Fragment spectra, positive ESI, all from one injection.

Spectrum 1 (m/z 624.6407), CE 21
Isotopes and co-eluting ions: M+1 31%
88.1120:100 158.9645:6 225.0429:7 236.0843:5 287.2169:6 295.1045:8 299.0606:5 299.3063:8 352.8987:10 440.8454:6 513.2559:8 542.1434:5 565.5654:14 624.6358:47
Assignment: Formula candidates: C39H82N3O2+, score 0.12. Retention 13.2 min.

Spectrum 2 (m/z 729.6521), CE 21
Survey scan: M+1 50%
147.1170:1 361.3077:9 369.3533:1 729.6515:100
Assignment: A weak lead: CE 22:1, C49H86O2, [M+Na]+. This ion alone may not settle the call. Estimated probability 0.59. Retention 13.2 min.
Peak formulas, by exact mass: m/z 147.1170 C11H15+; m/z 361.3077 C22H42NaO2+; m/z 729.6515 C49H86NaO2+ (precursor)

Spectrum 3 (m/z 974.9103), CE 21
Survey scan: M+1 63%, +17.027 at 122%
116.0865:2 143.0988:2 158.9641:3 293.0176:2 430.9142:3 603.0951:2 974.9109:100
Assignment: Best ion formula, uncertain: C62H120NO6+. A better scan would help confirm this. Retention 13.1 min.

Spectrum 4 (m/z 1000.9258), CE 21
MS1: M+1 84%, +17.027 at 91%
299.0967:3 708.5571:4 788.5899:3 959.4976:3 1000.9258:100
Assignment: Best ion formula, uncertain: C64H122NO6+. A better scan would help confirm this. Retention 13.2 min.

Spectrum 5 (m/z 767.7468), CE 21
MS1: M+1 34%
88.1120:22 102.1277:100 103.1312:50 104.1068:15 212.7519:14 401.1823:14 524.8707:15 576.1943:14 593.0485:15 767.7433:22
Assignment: Best ion formula, uncertain: C52H96NO2+. What was isolated is the M+1 isotope of that ion. Estimated probability 0.77. Retention 13.2 min.

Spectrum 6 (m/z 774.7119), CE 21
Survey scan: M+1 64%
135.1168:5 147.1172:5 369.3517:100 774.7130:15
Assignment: A weak lead: CE 26:4, C53H88O2, [M+NH4]+. Estimated probability 0.64. Retention 13.1 min.
Peak formulas, by exact mass: m/z 135.1168 C10H15+; m/z 147.1172 C11H15+; m/z 369.3517 C27H45+; m/z 774.7130 C53H92NO2+ (precursor)

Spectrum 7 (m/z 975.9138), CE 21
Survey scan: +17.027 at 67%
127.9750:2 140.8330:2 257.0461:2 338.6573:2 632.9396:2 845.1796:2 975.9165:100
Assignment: Best ion formula, uncertain: C62H120NO6+. What was isolated is the M+1 isotope of that ion. Retention 13.1 min.

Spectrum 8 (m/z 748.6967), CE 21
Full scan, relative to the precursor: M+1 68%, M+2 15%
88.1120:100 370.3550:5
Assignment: Best ion formula, uncertain: C51H90NO2+. Estimated probability 0.70. Retention 13.1 min.

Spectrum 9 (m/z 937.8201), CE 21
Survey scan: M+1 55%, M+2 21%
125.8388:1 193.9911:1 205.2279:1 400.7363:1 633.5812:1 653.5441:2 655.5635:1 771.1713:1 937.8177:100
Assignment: Best ion formula, uncertain: C59H110NaO6+. This ion alone may not settle the call. Retention 13.1 min.

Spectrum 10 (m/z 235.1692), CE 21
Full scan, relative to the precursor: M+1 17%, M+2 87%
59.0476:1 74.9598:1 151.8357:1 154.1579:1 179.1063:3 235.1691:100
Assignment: Best ion formula, uncertain: C15H23O2+. Retention 13.1 min.

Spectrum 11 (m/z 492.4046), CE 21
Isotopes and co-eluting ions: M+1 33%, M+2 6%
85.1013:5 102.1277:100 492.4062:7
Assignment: Best ion formula, uncertain: C30H54NO4+. Estimated probability 0.69. Retention 13.1 min.
Peak formulas, by exact mass: m/z 85.1013 C6H13+; m/z 102.1277 C6H16N+; m/z 492.4062 C30H54NO4+ (precursor)

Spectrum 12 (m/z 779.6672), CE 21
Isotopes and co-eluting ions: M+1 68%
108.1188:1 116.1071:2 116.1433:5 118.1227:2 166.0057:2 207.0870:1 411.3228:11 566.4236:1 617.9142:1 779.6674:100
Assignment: The ion is C53H88NaO2+. This ion alone may not settle the call. Retention 13.2 min.

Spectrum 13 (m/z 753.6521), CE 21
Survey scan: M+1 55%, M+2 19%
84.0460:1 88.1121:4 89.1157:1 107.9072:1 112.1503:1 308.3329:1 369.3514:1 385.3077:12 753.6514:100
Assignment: A weak lead: CE 24:3, C51H86O2, [M+Na]+. Estimated probability 0.68. Retention 13.1 min.
Peak formulas, by exact mass: m/z 369.3514 C27H45+; m/z 385.3077 C24H42NaO2+; m/z 753.6514 C51H86NaO2+ (precursor)

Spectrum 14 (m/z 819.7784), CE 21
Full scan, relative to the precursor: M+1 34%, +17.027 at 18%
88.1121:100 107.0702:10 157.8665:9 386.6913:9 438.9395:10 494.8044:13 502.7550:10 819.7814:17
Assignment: Not annotated. Retention 13.1 min.

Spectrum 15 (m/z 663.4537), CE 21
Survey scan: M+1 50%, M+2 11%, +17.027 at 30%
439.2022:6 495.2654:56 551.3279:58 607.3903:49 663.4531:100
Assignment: [M+H]+ of C42H63O4P; probably Tris(2,4-di-tert-butylphenyl)phosphate, CC(C)(C)c1ccc(OP(=O)(Oc2ccc(C(C)(C)C)cc2C(C)(C)C)Oc2ccc(C(C)(C)C)cc2C(C)(C)C)c(C(C)(C)C)c1 or a near isomer. Likely class: Organic phosphoric acids and derivatives. Estimated probability 0.75. Retention 13.2 min.
Peak formulas, by exact mass: m/z 439.2022 C26H32O4P+; m/z 495.2654 C30H40O4P+; m/z 551.3279 C34H48O4P+; m/z 607.3903 C38H56O4P+ (C4H8 lost); m/z 663.4531 C42H64O4P+ (precursor)
Structure candidates for C42H63O4P [M+H]+, most likely first: Tris(2,4-di-tert-butylphenyl)phosphate, CC(C)(C)c1ccc(OP(=O)(Oc2ccc(C(C)(C)C)cc2C(C)(C)C)Oc2ccc(C(C)(C)C)cc2C(C)(C)C)c(C(C)(C)C)c1: 0.40; tris(3,5-ditert-butylphenyl) phosphate, CC(C)(C)c1cc(OP(=O)(Oc2cc(C(C)(C)C)cc(C(C)(C)C)c2)Oc2cc(C(C)(C)C)cc(C(C)(C)C)c2)cc(C(C)(C)C)c1: 0.04; not listed: 0.56

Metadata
Source: Homo sapiens; human cytomegalovirus
Instrument: Thermo Orbitrap Exploris 240
Preparation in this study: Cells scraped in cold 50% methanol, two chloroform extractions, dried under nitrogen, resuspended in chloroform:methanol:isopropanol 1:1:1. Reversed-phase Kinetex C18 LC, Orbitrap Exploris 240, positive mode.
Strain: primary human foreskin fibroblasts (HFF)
Material: cultured primary fibroblast cells
Time: 72 hours post infection
Treatment: HCMV infection with vehicle (water)
Method: positive mode, reversed phase C18
Project: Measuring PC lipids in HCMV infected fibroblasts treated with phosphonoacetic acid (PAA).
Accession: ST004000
